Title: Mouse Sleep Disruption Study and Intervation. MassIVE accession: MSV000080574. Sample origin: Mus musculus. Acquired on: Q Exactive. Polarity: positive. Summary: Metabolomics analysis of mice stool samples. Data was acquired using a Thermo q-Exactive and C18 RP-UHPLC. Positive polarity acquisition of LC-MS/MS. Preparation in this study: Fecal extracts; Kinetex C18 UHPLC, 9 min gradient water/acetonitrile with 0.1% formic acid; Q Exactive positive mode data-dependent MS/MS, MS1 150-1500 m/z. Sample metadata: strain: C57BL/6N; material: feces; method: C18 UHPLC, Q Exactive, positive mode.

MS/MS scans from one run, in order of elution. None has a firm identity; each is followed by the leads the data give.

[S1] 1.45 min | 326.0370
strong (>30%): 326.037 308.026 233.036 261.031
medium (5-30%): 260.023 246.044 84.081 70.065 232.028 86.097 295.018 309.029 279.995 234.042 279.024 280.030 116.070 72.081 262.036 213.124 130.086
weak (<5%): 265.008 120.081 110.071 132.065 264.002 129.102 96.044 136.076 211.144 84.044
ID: Likely Urothion, CSc1c(C(O)CO)sc2nc3nc(N)[nH]c(=O)c3nc12 (C11H11N5O3S2, [M+H]+). Class: Pteridines and derivatives.
Ranked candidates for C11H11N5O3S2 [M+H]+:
77% Urothion, CSc1c(C(O)CO)sc2nc3nc(N)[nH]c(=O)c3nc12
23% something else
Assigned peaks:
m/z 326.037 precursor
m/z 308.026 C11H10N5O2S2+ loss of H2O
m/z 295.018 C10H9N5O2S2+•
m/z 280.030 C10H10N5OS2+ loss of CH2O2
m/z 279.995 C9H6N5O2S2+ loss of C2H6O
m/z 279.024 C10H9N5OS2+•
m/z 264.002 C9H6N5OS2+ (*c1sc2nc3nc(N)[nH]c(=O)c3nc2c1SC)
m/z 261.031 C10H7N5O2S+•
m/z 260.023 C10H6N5O2S+ loss of CH6OS
m/z 246.044 C10H8N5OS+ loss of CH4O2S
m/z 232.028 C9H6N5OS+ loss of C2H6O2S
m/z 136.076 C8H10NO+
m/z 120.081 C8H10N+
m/z 110.071 C5H8N3+
m/z 96.044 C5H6NO+
m/z 84.044 C4H6NO+
m/z 70.065 C4H8N+

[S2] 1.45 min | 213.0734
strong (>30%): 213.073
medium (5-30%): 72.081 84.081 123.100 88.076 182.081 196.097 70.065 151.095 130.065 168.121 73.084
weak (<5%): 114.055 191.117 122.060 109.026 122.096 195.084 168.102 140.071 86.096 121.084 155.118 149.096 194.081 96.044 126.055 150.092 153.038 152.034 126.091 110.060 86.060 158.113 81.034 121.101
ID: By mass alone: 140.071 C7H10NO2+, 110.060 C6H8NO+, 70.065 C4H8N+. Commonly read as 70.065 (proline immonium), though other structures fit.

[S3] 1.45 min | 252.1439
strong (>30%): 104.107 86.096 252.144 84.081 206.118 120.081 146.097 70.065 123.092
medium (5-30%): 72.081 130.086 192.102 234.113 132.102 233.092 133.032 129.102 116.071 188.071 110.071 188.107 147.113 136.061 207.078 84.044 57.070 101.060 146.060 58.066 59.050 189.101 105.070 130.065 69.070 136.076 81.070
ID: Ion formula probably C10H22NO6+. This ion alone may not settle the call.
Assigned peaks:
m/z 252.144 precursor
m/z 136.076 C8H10NO+
m/z 136.061 C4H10NO4+
m/z 132.102 C6H14NO2+
m/z 130.086 C6H12NO2+
m/z 130.065 C9H8N+
m/z 120.081 C8H10N+
m/z 116.071 C5H10NO2+
m/z 105.070 C8H9+
m/z 104.107 C5H14NO+
m/z 101.060 C5H9O2+
m/z 86.096 C5H12N+
m/z 84.081 C5H10N+
m/z 84.044 C4H6NO+
m/z 81.070 C6H9+
m/z 72.081 C4H10N+
m/z 70.065 C4H8N+
m/z 69.070 C5H9+
m/z 59.050 C3H7O+
m/z 58.066 C3H8N+
m/z 57.070 C4H9+
